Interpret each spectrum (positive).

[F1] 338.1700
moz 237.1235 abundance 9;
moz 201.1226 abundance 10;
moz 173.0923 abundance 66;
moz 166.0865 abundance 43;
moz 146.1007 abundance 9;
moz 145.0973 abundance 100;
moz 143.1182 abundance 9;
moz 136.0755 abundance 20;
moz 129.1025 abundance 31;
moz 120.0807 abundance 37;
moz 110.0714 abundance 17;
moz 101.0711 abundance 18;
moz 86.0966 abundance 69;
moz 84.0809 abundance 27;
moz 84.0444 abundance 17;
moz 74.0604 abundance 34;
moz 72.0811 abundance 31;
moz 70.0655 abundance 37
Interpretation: [M+H]+ of C16H23N3O5; a weak lead is Thr-Ala-Phe, CC(NC(=O)C(N)C(C)O)C(=O)NC(Cc1ccccc1)C(=O)O or something close to it. Confidence 0.52. Retention 97 s.
Possible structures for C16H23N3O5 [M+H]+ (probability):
27% Thr-Ala-Phe, CC(NC(=O)C(N)C(C)O)C(=O)NC(Cc1ccccc1)C(=O)O
5% Ala-Thr-Phe, CC(N)C(=O)NC(C(=O)NC(Cc1ccccc1)C(=O)O)C(C)O
68% not listed
Fragment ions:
70.0655: C4H8N+
72.0811: C4H10N+
74.0604: C3H8NO+
84.0444: C4H6NO+
84.0809: C5H10N+
86.0966: C5H12N+
101.0711: C4H9N2O+
110.0714: C5H8N3+
120.0807: C8H10N+
129.1025: C6H13N2O+
136.0755: C8H10NO+
143.1182: C7H15N2O+ (C9H9NO4 lost)
145.0973: C6H13N2O2+ (C10H11NO3 lost)
166.0865: C9H12NO2+ (C7H12N2O3 lost)
173.0923: C7H13N2O3+ (C9H11NO2 lost)
201.1226: C9H17N2O3+ (C7H7NO2 lost)
237.1235: C12H17N2O3+ (C4H7NO2 lost)

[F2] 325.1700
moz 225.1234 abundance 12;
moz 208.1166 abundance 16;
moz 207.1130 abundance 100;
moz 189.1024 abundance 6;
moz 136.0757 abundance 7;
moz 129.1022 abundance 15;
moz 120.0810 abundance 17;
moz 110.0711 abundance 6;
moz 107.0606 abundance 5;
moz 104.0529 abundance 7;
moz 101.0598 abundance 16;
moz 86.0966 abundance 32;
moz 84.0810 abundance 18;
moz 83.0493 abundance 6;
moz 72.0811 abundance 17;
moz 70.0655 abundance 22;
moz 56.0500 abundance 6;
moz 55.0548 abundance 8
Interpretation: Small ions: 120.0810 C8H10N+, 110.0711 C5H8N3+, 107.0606 C6H7N2+, 86.0966 C5H12N+, 84.0810 C5H10N+, 72.0811 C4H10N+, 70.0655 C4H8N+, 56.0500 C3H6N+, 55.0548 C4H7+. Ranked ion formulas (unconfirmed): C15H25N4O2S+ (95% of fragment height). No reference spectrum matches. Retention 97 s.

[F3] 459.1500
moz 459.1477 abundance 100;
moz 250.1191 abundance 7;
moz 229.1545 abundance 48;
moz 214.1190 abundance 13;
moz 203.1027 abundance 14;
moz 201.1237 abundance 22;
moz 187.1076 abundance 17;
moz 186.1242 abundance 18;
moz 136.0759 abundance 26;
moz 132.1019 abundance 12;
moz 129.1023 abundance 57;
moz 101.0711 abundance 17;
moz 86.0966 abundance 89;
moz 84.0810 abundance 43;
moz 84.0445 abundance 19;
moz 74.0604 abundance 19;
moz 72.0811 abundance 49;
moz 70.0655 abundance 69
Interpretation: Small ions: 101.0711 C4H9N2O+, 86.0966 C5H12N+, 84.0810 C5H10N+, 84.0445 C4H6NO+, 74.0604 C3H8NO+, 72.0811 C4H10N+, 70.0655 C4H8N+. No formula scored well. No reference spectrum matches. Retention 97 s.

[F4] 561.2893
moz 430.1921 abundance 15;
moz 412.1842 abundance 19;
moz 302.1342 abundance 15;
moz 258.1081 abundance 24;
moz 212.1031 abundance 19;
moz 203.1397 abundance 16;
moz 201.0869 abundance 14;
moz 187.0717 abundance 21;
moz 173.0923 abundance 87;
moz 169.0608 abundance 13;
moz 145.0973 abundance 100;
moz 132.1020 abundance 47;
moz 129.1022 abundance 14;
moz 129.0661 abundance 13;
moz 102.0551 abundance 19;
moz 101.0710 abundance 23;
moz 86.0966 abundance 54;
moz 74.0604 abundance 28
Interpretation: Best ion formula, uncertain: C23H41N6O10+. Confidence 0.52. Retention 98 s.
Fragment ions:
74.0604: C3H8NO+
86.0966: C5H12N+
101.0710: C4H9N2O+
102.0551: C4H8NO2+
129.0661: C5H9N2O2+
129.1022: C6H13N2O+
132.1020: C6H14NO2+
145.0973: C6H13N2O2+
169.0608: C7H9N2O3+
173.0923: C7H13N2O3+
201.0869: C8H13N2O4+
203.1397: C9H19N2O3+
212.1031: C9H14N3O3+
258.1081: C10H16N3O5+
302.1342: C12H20N3O6+
412.1842: C17H26N5O7+ (C6H15NO3 lost)
430.1921: C17H28N5O8+ (C6H13NO2 lost)

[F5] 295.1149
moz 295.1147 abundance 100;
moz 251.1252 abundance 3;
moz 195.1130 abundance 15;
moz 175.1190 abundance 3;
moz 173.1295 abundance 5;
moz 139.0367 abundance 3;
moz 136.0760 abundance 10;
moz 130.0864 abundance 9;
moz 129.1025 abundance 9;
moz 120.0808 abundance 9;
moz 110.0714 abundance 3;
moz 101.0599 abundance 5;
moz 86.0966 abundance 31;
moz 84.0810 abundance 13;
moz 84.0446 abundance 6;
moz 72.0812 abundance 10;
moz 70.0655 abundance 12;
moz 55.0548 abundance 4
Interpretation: Likely formula C11H14N6O4 ([M+H]+, ion C11H15N6O4+). A better scan would help confirm this. Confidence 0.89. Retention 98 s.
Possible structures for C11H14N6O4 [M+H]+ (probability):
17% COC(=O)C(NC(=O)Nc1ncnc2nc[nH]c12)C(C)O (in silico)
83% not listed
Fragment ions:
55.0548: C4H7+
70.0655: C4H8N+
72.0812: C4H10N+
84.0446: C4H6NO+
84.0810: C5H10N+
86.0966: C5H12N+
101.0599: C5H9O2+ (C6H6N6O2 lost)
110.0714: C5H8N3+ (C6H7N3O4 lost)
120.0808: C8H10N+ (C3H5N5O4 lost)
130.0864: C6H12NO2+ (C5H3N5O2 lost)
136.0760: C8H10NO+ (C3H5N5O3 lost)
251.1252: C10H15N6O2+ (CO2 lost)
295.1147: precursor

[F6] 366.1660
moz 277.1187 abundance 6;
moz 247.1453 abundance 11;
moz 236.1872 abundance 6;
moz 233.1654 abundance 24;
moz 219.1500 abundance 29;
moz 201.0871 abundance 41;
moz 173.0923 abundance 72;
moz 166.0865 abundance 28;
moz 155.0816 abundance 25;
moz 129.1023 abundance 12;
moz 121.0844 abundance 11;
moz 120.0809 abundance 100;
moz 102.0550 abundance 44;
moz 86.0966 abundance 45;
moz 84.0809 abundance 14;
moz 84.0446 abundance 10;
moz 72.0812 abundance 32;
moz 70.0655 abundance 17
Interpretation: [M+H]+ of C17H23N3O6; a weak lead is Glu-Ala-Phe, CC(NC(=O)C(N)CCC(=O)O)C(=O)NC(Cc1ccccc1)C(=O)O or something close to it. Confidence 0.52. Retention 98 s.
Possible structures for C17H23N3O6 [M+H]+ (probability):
42% Glu-Ala-Phe, CC(NC(=O)C(N)CCC(=O)O)C(=O)NC(Cc1ccccc1)C(=O)O
58% not listed
Fragment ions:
70.0655: C4H8N+
72.0812: C4H10N+
84.0446: C4H6NO+
84.0809: C5H10N+
86.0966: C5H12N+
102.0550: C4H8NO2+
120.0809: C8H10N+
129.1023: C6H13N2O+
155.0816: C7H11N2O2+
166.0865: C9H12NO2+
173.0923: C7H13N2O3+ (C10H11NO3 lost)
201.0871: C8H13N2O4+ (C9H11NO2 lost)
219.1500: C13H19N2O+ (C4H5NO5 lost)
233.1654: C14H21N2O+ (C3H3NO5 lost)
247.1453: C14H19N2O2+ (C3H5NO4 lost)
277.1187: C14H17N2O4+ (C3H7NO2 lost)

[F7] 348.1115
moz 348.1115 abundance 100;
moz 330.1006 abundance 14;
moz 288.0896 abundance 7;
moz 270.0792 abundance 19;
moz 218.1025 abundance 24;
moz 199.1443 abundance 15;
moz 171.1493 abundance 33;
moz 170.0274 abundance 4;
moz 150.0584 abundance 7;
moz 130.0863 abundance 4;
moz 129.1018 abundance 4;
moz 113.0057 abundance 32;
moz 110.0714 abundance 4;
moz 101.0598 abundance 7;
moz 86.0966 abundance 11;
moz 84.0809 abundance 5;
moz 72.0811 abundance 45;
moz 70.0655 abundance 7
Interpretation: Neutral losses: H2O to 330.1006, C2H4O2 to 288.0896. Small ions: 86.0966 C5H12N+, 84.0809 C5H10N+, 72.0811 C4H10N+, 70.0655 C4H8N+. No formula scored well. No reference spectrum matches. Retention 99 s.

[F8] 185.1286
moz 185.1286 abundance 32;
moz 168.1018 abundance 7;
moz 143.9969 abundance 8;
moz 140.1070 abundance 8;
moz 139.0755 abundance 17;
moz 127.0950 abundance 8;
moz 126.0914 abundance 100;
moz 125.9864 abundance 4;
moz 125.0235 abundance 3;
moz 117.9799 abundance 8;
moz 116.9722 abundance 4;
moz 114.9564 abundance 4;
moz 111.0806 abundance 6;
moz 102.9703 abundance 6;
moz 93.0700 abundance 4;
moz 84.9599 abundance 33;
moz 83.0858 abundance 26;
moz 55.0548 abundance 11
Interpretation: Likely formula C9H16N2O2 ([M+H]+, ion C9H17N2O2+). A better scan would help confirm this. Confidence 0.71. Retention 99 s.
Fragment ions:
55.0548: C4H7+ (C5H10N2O2 lost)
83.0858: C6H11+ (C3H6N2O2 lost)
93.0700: C7H9+ (C2H8N2O2 lost)
111.0806: C7H11O+ (C2H6N2O lost)
126.0914: C7H12NO+ (C2H5NO lost)
139.0755: C8H11O2+ (CH6N2 lost)
140.1070: C8H14NO+ (CH3NO lost)
168.1018: C9H14NO2+ (NH3 lost)
185.1286: precursor

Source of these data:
Species: Rattus norvegicus
Acquired on: Q Exactive
Material: feces
Study: ONR RatStudy
Accession: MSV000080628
